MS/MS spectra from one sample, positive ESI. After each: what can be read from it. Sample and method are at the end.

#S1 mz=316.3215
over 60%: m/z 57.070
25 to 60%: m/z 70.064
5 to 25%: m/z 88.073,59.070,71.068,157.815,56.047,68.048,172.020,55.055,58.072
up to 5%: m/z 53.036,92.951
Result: The ion is C19H42NO2+. Likely class: Fatty Acyls. This scan alone may not settle the call. Confidence 0.98. Retention 139 s.
Fragment ions: m/z 57.070 C4H9+; m/z 55.055 C4H7+

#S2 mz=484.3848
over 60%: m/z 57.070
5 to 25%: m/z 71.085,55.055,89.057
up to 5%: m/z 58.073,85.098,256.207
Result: Tentatively CCCCCCCCCCOCCOCCOCCOCCOCCOCCOCCO or a related isomer (C24H50O8, [M+NH4]+). Likely class: Organooxygen compounds. Confidence 0.50. Retention 139 s.
Fragment ions: m/z 71.085 C5H11+; m/z 57.070 C4H9+; m/z 55.055 C4H7+
Structure candidates for C24H50O8 [M+NH4]+, most likely first: CCCCCCCCCCOCCOCCOCCOCCOCCOCCOCCO: 0.50; CC(C)CCCCCCCOCCOCCOCCOCCOCCOCCOCCO: 0.05; CCCCCCCCOCCOCCOCCOCCOCCOCCOCCOCC: 0.04; other: 0.41

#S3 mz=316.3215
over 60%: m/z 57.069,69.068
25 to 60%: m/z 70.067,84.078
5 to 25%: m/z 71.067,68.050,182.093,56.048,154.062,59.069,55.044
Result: The ion is C19H42NO2+. Likely class: Fatty Acyls. This scan alone may not settle the call. Confidence 0.90. Retention 140 s.
Fragment ions: m/z 69.068 C5H9+; m/z 57.069 C4H9+
Structure candidates for C19H38O2 [M+NH4]+, most likely first: Isopropyl palmitate, CCCCCCCCCCCCCCCC(=O)OC(C)C: 0.23; octyl undecanoate, CCCCCCCCCCC(=O)OCCCCCCCC: 0.05; heptyl dodecanoate, CCCCCCCCCCCC(=O)OCCCCCCC: 0.05; Ethyl heptadecanoate, CCCCCCCCCCCCCCCCC(=O)OCC: 0.04; other: 0.63

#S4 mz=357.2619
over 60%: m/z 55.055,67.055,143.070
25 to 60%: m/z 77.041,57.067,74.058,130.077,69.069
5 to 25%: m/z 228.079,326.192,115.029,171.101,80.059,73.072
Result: Likely formula C20H36O5 ([M+H]+, ion C20H37O5+). This scan alone may not settle the call. Confidence 0.73. Retention 141 s.
Fragment ions: m/z 171.101 C9H15O3+; m/z 143.070 C7H11O3+; m/z 69.069 C5H9+; m/z 67.055 C5H7+; m/z 55.055 C4H7+

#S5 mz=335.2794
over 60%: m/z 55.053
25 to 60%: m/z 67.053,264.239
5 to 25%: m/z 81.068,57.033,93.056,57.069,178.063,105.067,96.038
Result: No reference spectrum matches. No confident formula. Fragments with one fitting formula: 57.069 C4H9+, 57.033 C3H5O+, 55.053 C4H7+. Retention 142 s.

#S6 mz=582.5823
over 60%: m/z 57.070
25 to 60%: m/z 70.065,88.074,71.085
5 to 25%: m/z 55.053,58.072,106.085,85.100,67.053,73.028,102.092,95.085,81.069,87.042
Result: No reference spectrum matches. Tentative formulas, best first: C37H76NO3+ 0.75. If right, neutral C37H75NO3, [M+H]+. Under C37H76NO3+: main product ions: 106.085 C4H12NO2+, 102.092 C5H12NO+, 95.085 C7H11+, 88.074 C4H10NO+, 85.100 C6H13+, 81.069 C6H9+, 73.028 C3H5O2+, 71.085 C5H11+, 70.065 C4H8N+, 67.053 C5H7+, 57.070 C4H9+, 55.053 C4H7+. Retention 145 s.

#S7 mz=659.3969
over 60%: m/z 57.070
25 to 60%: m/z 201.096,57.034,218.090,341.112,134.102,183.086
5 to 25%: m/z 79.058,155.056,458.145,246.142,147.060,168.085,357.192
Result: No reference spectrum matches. No confident formula. Fragments with one fitting formula: 57.070 C4H9+, 57.034 C3H5O+. Retention 146 s.

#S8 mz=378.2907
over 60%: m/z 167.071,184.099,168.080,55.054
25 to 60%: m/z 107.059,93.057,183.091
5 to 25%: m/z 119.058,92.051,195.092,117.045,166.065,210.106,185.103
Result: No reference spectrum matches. No confident formula. Fragments with one fitting formula: 55.054 C4H7+. Retention 146 s.

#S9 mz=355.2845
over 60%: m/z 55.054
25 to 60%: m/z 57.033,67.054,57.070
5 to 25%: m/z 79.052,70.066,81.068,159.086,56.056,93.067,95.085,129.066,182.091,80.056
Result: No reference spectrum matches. No confident formula. Fragments with one fitting formula: 70.066 C4H8N+, 57.070 C4H9+, 57.033 C3H5O+, 55.054 C4H7+. Retention 146 s.

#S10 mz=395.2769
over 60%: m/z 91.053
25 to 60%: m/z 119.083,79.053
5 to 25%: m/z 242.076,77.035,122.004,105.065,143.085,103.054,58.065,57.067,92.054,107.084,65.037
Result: Tentative composition C23H39O5+. This scan alone may not settle the call. Some main peaks are unassigned, so the spectrum may be mixed. Retention 146 s.

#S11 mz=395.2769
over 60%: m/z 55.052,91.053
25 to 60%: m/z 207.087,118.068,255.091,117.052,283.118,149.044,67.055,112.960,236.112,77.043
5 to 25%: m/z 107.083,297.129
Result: Tentative composition C23H39O5+. This scan alone may not settle the call. Some main peaks are unassigned, so the spectrum may be mixed. Retention 147 s.

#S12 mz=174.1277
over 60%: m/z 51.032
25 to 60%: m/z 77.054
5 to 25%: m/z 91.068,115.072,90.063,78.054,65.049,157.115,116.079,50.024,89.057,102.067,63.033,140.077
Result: The ion is C12H16N+. This scan alone may not settle the call. Some main peaks are unassigned, so the spectrum may be mixed. Retention 148 s.

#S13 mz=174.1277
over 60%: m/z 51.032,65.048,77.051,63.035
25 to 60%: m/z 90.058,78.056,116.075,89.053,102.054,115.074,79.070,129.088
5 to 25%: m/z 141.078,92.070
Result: The ion is C12H16N+. This scan alone may not settle the call. Some main peaks are unassigned, so the spectrum may be mixed. Retention 149 s.

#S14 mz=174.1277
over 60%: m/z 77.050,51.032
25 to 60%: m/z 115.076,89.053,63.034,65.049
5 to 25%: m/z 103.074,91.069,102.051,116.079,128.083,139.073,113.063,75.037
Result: The ion is C12H16N+. This scan alone may not settle the call. Some main peaks are unassigned, so the spectrum may be mixed. Retention 149 s.

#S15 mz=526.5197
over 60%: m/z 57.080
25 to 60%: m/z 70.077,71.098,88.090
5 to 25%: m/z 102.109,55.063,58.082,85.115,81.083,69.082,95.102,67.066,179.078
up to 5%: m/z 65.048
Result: The ion is C33H68NO3+. This scan alone may not settle the call. Some main peaks are unassigned, so the spectrum may be mixed. Retention 150 s.

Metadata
Sample origin: Antarctic bacteria
MS platform: Agilent QTOF
Medium: M2
Data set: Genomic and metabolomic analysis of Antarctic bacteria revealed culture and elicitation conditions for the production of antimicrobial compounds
